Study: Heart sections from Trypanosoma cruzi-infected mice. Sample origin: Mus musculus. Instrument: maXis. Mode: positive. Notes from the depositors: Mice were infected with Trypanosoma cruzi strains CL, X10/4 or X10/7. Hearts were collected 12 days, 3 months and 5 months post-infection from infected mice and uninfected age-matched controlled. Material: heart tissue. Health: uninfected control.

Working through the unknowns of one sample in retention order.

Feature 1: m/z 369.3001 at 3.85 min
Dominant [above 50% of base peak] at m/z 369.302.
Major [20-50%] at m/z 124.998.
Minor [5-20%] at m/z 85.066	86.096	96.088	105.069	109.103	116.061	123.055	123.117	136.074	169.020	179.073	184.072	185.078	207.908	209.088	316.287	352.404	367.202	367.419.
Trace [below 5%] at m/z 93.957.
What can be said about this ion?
Low-mass fragments fit 123.117 C9H15+, 109.103 C8H13+, 86.096 C5H12N+, 85.066 C5H9O+.

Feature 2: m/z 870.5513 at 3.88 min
Dominant [above 50% of base peak] at m/z 184.074.
Minor [5-20%] at m/z 86.096 [C5H12N+]	125.000.
Trace [below 5%] at m/z 104.107	185.078.
What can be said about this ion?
Ion formula probably C46H81NO12P+. Confidence 0.76.
Candidates, with the chance of each: CCCCCC(O)C=CC1C(=O)CC(O)C1CCCCCCC(=O)OC(COC(=O)CCCCCCCCc1oc(CCC)c(C)c1C)COP(=O)(O)OCC[N+](C)(C)C as [M+H]+ 0.15; CCCCCC(O)C=CC1C(=O)CC(O)C1CCCCCCC(=O)OCC(COP(=O)(O)OCC[N+](C)(C)C)OC(=O)CCCCCCCCc1oc(CCC)c(C)c1C as [M+H]+ 0.08; CCC=CCC(C=CC1C2CC(OO2)C1CC=CCCCC(=O)OC(COC(=O)CCCCCCCC=CCCCCCCCC)COP(=O)([O-])OCC[N+](C)(C)C)OO as [M+H]+ 0.03; something else 0.74

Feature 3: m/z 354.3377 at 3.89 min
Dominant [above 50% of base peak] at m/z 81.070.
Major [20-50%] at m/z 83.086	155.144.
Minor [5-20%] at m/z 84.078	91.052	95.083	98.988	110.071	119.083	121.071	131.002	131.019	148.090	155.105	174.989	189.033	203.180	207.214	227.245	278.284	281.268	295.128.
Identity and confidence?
Ion formula probably C22H44NO2+. Much of the strong signal is not assigned to this ion.

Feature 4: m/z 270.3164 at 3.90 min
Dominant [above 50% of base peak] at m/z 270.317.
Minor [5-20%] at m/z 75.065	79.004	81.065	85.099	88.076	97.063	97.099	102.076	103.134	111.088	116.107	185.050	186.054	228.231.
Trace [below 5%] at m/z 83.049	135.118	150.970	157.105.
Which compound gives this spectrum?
Ion formula probably C18H40N+. A better scan would help confirm this.

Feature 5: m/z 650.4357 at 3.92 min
Dominant [above 50% of base peak] at m/z 184.074.
Major [20-50%] at m/z 86.096 [C5H12N+]	125.000.
Minor [5-20%] at m/z 185.077.
Trace [below 5%] at m/z 81.068	93.069	137.101	143.009	509.385.
Identity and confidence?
Tentatively the lipid PC 25:1;O (C33H65NO9P, [M]+). Confidence 0.68.

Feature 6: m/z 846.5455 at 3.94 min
Dominant [above 50% of base peak] at m/z 184.075.
Minor [5-20%] at m/z 86.097 [C5H12N+]	125.000	185.077.
Trace [below 5%] at m/z 104.107	846.547 [C44H81NO12P+ (precursor)].
Annotation?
Tentatively the lipid PC 36:4;O4 (C44H80NO12P, [M+H]+). Confidence 0.51.

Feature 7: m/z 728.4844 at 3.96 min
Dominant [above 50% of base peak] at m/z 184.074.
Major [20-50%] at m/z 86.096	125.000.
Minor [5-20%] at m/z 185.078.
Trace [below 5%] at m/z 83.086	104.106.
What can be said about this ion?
Low-mass fragments fit 86.096 C5H12N+. Ranked ion formulas (unconfirmed): C37H72NNaO9P+ (94% of fragment height).

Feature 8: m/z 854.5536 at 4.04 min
Dominant [above 50% of base peak] at m/z 184.074.
Major [20-50%] at m/z 86.096 [C5H12N+].
Minor [5-20%] at m/z 125.000	185.077.
Trace [below 5%] at m/z 104.107.
What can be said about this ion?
Tentatively the lipid PC 38:6;O3 (C46H80NO11P, [M+H]+). Confidence 0.64.

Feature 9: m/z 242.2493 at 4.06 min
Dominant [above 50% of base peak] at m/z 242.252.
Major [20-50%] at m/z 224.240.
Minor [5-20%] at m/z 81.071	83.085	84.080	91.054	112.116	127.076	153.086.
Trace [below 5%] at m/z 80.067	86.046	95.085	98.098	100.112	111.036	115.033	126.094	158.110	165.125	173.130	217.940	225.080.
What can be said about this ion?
Losses from the precursor: H2O to 224.240. Low-mass fragments fit 100.112 C6H14N+, 83.085 C6H11+.

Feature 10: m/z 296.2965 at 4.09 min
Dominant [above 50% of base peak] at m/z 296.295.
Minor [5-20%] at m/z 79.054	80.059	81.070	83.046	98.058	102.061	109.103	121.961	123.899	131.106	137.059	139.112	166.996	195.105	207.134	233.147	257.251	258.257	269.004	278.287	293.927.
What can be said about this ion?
Ion formula probably C19H38NO+. A better scan would help confirm this.

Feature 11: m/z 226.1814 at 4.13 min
Dominant [above 50% of base peak] at m/z 79.055 [C6H7+]	81.070 [C6H9+]	95.085 [C7H11+].
Major [20-50%] at m/z 91.055 [C7H7+]	93.069 [C7H9+].
Minor [5-20%] at m/z 82.073	83.087	86.062	95.054	105.045	105.068	107.083	113.090	117.979	122.058	123.082	126.093 [C7H12NO+]	131.085 [C10H11+ loss of C3H13NO2]	147.119	173.127	180.178	226.185.
Best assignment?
Ion formula probably C13H24NO2+. A better scan would help confirm this. Confidence 0.88.

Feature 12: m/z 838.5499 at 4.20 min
Dominant [above 50% of base peak] at m/z 184.074.
Major [20-50%] at m/z 86.096 [C5H12N+].
Minor [5-20%] at m/z 125.000	185.077.
Trace [below 5%] at m/z 104.107.
What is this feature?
Ion formula probably C44H82NNaO10P+. This ion alone may not settle the call. Confidence 0.53.

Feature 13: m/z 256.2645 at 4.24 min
Dominant [above 50% of base peak] at m/z 256.265 [C16H34NO+ (precursor)].
Minor [5-20%] at m/z 83.084 [C6H11+]	84.082 [C5H10N+].
Trace [below 5%] at m/z 79.055 [C6H7+]	85.077	86.096 [C5H12N+]	95.088	97.089	133.099	144.134	165.073	168.175 [C11H22N+ loss of C5H12O]	209.032.
Identity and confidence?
Ion formula probably C16H34NO+. A better scan would help confirm this. Confidence 0.73.

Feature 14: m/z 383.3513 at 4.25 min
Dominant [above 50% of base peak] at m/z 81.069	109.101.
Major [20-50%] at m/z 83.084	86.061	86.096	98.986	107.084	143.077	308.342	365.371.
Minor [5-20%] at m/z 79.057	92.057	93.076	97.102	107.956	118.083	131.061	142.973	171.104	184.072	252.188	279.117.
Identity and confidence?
Low-mass fragments fit 109.101 C8H13+, 97.102 C7H13+, 86.096 C5H12N+, 86.061 C4H8NO+.

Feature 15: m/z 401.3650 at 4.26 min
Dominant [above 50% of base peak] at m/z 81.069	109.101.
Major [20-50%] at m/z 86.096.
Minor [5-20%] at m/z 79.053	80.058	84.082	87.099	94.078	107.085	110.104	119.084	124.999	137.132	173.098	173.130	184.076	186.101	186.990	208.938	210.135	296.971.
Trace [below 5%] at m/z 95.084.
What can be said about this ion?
Low-mass fragments fit 109.101 C8H13+, 86.096 C5H12N+. Ranked ion formulas (unconfirmed): C25H45N4+ (52% of fragment height).
